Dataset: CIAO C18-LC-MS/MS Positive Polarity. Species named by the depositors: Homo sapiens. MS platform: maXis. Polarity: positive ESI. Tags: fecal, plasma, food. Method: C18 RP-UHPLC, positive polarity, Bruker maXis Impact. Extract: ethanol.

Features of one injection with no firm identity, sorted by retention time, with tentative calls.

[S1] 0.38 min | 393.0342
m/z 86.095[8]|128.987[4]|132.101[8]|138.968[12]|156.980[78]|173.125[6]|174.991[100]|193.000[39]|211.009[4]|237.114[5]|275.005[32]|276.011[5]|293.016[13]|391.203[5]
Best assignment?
Low-mass fragments fit 86.095 C5H12N+. Candidate ion formulas, none certain: C11H13N4O10S+ (score 0.21, explains 87%). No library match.

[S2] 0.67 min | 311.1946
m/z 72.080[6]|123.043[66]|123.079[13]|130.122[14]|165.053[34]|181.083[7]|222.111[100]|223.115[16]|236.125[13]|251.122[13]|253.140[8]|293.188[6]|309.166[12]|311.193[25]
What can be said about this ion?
Low-mass fragments fit 72.080 C4H10N+. Candidate ion formulas, none certain: C16H27N2O4+ (score 0.22, explains 59%). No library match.

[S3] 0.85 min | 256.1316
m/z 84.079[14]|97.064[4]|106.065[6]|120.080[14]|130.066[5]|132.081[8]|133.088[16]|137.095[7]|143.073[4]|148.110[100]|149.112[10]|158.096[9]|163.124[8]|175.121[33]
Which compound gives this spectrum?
Low-mass fragments fit 158.096 C11H12N+, 120.080 C8H10N+, 106.065 C7H8N+, 84.079 C5H10N+. Formula: undetermined. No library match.

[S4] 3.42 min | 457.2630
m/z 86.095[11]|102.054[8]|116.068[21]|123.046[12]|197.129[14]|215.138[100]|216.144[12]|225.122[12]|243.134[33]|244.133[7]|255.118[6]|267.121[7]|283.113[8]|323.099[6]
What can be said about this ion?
Fragments: 225.122 C11H17N2O3+, 215.138 C10H19N2O3+, 102.054 C4H8NO2+, 86.095 C5H12N+. C21H37N4O7+; most likely C21H36N4O7 as [M+H]+. No structure assigned. Class: Carboxylic acids and derivatives.
Candidates for C21H36N4O7 [M+H]+, with the chance of each: CCC(C)C(NC(=O)C(N)CCC(=O)O)C(=O)NC(C(=O)N1CCCC1C(=O)O)C(C)C (in silico) (0.08) | CC(C)CC(NC(=O)C(N)CCC(=O)O)C(=O)NC(C(=O)N1CCCC1C(=O)O)C(C)C (in silico) (0.06) | something else (0.86)

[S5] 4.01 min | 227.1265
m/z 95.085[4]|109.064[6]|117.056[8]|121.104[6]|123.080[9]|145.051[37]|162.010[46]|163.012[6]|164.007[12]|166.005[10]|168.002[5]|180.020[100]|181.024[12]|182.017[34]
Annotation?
Ion formula probably C12H19O4+. The call may need more than this one scan. Much of the strong signal is not assigned to this ion.

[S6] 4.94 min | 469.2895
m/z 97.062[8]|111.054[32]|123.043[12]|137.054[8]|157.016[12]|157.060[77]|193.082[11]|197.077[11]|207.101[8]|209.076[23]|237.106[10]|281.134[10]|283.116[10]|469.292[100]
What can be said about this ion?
Low-mass fragments fit 111.054 C5H7N2O+. Formula: undetermined. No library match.

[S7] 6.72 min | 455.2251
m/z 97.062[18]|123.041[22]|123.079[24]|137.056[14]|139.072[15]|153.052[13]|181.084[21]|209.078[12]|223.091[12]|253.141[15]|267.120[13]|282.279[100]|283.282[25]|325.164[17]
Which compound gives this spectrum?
Ion formula probably C21H36NaO9+. The call may need more than this one scan.

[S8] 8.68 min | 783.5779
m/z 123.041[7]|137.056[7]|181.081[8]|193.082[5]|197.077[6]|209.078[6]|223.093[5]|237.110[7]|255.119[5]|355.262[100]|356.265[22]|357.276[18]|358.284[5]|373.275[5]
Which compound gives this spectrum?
[M+H]+ of C48H78O8; a weak lead is CC(CCC(=O)O)C1CCC2C3C(O)CC4CC(OC(=O)CCC(C)C5CCC6C7C(O)CC8CC(O)CCC8(C)C7CC(O)C56C)CCC4(C)C3CCC12C or something close to it. A better scan would help confirm this.
Candidates for C48H78O8 [M+H]+, with the chance of each: CC(CCC(=O)O)C1CCC2C3C(O)CC4CC(OC(=O)CCC(C)C5CCC6C7C(O)CC8CC(O)CCC8(C)C7CC(O)C56C)CCC4(C)C3CCC12C (0.31) | CC(CCC(=O)OC1CCC2(C)C(C1)CC(O)C1C2CC(O)C2(C)C(C(C)CCC(=O)O)CCC12)C1CCC2C3CCC4CC(O)CCC4(C)C3CC(O)C12C (0.08) | CC(CCC(=O)OC1CCC2(C)C(C1)CC(O)C1C2CC(O)C2(C)C(C(C)CCC(=O)O)CCC12)C1CCC2C3C(O)CC4CC(O)CCC4(C)C3CCC12C (0.05) | something else (0.56)
